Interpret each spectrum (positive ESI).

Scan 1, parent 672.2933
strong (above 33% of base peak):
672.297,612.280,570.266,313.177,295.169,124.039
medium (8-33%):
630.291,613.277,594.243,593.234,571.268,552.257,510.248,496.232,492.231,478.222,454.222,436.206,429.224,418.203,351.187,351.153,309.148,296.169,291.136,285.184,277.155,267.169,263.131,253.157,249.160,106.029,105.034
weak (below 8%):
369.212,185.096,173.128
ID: Precursor loses C6H6 to 594.243, C6H12O6 to 492.231. Tentative composition C35H46NO12+. A better scan would help confirm this. Estimated probability 0.71. Observed at 225 s.

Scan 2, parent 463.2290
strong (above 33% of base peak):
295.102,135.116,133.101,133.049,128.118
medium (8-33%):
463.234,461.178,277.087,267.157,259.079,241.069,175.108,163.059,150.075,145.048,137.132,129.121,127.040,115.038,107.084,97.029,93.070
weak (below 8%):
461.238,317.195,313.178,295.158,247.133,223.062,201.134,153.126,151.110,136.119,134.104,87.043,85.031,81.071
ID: Fragments with one fitting formula: 87.043 C4H7O2+, 81.071 C6H9+. Observed at 31 s.

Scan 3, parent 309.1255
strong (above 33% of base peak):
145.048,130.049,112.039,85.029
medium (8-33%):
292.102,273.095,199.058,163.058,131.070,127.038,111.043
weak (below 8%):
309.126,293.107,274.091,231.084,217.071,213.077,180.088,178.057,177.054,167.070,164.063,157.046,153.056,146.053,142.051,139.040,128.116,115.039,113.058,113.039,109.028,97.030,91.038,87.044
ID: Tentative composition C11H21N2O8+. A better scan would help confirm this. Estimated probability 0.67. Observed at 28 s.

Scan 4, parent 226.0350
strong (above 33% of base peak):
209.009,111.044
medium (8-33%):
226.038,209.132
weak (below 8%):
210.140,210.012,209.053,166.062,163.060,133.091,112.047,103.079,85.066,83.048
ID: Precursor loses NH3 to 209.009. Tentative formulas, best first: C9H8NO6+ (score 0.76, explains 41%); C9H9ClN3O2+ (score 0.13, explains 47%). Observed at 28 s.

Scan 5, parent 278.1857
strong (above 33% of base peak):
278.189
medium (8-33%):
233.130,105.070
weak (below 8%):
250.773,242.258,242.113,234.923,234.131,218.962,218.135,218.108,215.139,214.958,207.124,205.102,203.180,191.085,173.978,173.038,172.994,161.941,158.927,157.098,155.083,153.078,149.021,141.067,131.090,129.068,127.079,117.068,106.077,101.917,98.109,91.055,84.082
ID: Fragments with one fitting formula: 84.082 C5H10N+. Tentative formulas, best first: C15H24N3O2+ (score 0.22, explains 65%). Observed at 178 s.

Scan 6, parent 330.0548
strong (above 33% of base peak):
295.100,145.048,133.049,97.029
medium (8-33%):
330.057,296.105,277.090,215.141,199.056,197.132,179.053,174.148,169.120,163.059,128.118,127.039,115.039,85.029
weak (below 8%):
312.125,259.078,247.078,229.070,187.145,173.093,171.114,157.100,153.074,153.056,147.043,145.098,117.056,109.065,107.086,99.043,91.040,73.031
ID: Fragments with one fitting formula: 107.086 C8H11+, 85.029 C4H5O2+. Observed at 27 s.

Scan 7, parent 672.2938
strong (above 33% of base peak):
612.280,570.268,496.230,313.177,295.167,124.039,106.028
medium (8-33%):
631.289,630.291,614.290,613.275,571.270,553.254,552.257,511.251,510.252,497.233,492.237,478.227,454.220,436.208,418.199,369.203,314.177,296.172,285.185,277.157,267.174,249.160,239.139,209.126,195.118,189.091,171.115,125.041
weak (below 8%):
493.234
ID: Tentative composition C35H46NO12+. A better scan would help confirm this. Estimated probability 0.68. Observed at 203 s.

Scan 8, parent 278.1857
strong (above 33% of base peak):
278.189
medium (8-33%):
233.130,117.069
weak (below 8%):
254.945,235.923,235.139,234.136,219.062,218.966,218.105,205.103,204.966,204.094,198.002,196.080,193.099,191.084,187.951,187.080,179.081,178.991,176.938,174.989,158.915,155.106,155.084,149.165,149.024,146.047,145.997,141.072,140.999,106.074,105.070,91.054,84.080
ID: Fragments with one fitting formula: 84.080 C5H10N+. Tentative formulas, best first: C15H24N3O2+ (score 0.32, explains 68%). Observed at 78 s.

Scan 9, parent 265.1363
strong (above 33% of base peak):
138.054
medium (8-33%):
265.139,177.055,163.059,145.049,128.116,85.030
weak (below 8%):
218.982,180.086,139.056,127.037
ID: Fragments with one fitting formula: 128.116 C6H14N3+. Observed at 28 s.

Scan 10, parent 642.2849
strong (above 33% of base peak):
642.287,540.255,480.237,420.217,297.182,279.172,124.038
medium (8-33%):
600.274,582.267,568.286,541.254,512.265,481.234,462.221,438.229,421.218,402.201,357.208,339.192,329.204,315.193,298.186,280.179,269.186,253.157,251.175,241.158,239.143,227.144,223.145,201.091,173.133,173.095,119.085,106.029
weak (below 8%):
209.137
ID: Precursor loses C2H2O to 600.274, C2H4O2 to 582.267. C34H44NO11+; most likely C34H43NO11 as [M+H]+. No structure assigned. A better scan would help confirm this. Estimated probability 0.78. Observed at 286 s.
Chance of each structure for C34H43NO11 [M+H]+: C=C1C(OC(C)=O)CC(OC(=O)c2cccnc2)C(C)(C)C=CC(C)C(=O)C2(OC(C)=O)CC(C)C(OC(C)=O)C2C1OC(C)=O: 19% | C=C1CC(OC(C)=O)C(OC(=O)c2cccnc2)C(C)(C)C=CC(C)C(=O)C2(OC(C)=O)CC(C)C(OC(C)=O)C2C1OC(C)=O: 6% | none of these: 75%

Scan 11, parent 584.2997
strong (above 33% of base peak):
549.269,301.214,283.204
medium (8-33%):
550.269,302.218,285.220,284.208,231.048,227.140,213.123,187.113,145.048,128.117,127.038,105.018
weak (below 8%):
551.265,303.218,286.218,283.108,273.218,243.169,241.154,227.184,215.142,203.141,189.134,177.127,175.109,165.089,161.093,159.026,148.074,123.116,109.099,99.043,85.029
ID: C29H46NO11+; most likely C29H42O11 as [M+NH4]+. No structure assigned. A better scan would help confirm this. Estimated probability 0.78. Observed at 33 s.

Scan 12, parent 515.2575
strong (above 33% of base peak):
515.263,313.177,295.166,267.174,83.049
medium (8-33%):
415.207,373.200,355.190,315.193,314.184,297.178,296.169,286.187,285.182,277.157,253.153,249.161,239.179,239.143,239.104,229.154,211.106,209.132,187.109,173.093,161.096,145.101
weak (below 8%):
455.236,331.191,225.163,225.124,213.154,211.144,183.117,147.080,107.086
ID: Precursor loses C2H4O2 to 455.236. Tentative composition C29H39O8+. Estimated probability 0.80. Observed at 287 s.

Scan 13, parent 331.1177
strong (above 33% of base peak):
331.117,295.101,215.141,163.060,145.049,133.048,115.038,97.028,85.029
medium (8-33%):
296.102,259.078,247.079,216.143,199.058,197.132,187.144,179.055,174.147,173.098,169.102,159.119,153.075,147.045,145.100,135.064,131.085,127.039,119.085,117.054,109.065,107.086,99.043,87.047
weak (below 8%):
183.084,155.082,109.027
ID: Fragments with one fitting formula: 117.054 C5H9O3+, 85.029 C4H5O2+. Observed at 26 s.

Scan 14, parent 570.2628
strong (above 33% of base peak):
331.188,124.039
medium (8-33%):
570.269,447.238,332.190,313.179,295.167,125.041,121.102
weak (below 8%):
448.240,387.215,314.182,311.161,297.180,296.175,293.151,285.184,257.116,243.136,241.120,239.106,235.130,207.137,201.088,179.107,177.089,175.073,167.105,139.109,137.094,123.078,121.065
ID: C31H40NO9+; most likely C31H39NO9 as [M+H]+. No structure assigned. Estimated probability 0.88. Observed at 258 s.

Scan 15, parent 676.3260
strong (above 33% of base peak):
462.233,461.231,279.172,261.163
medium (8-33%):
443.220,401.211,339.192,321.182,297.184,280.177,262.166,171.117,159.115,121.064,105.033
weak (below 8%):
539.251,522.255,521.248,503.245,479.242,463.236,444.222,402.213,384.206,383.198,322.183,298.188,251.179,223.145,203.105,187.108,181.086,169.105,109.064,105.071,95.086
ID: The ion is C35H50NO12+. Estimated probability 0.94. Observed at 281 s.

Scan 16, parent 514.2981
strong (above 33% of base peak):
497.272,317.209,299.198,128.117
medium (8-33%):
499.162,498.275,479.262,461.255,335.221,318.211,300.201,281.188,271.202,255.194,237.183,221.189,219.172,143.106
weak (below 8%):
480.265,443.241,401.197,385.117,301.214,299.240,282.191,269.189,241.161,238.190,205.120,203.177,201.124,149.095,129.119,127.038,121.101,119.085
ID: Precursor loses NH3 to 497.272, H2O + NH3 to 479.262. C26H44NO9+; most likely C26H40O9 as [M+NH4]+. No structure assigned. Estimated probability 0.94. Observed at 30 s.

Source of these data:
Instrument: Maxis II q-TOF
Preparation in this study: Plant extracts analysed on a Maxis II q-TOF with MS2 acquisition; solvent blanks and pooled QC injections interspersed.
Run type: pooled QC
Project: Various plant parts
Keywords: Euphorbia, LC-MS
MassIVE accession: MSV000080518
